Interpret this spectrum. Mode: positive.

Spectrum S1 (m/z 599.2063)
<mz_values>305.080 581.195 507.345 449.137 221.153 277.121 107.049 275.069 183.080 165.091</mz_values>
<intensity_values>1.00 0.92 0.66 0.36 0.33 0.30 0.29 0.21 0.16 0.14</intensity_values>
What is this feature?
Precursor loses H2O to 581.195. Small ions: 107.049 C7H7O+. Formula: undetermined. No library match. Retention time: 438 s.

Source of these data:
Sample origin: Alpinia officinarum
Acquired on: Orbitrap Fusion
Material: leaf
Setting: botanical garden, adult live plants
Dataset: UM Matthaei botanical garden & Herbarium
Keywords: Plant peptides
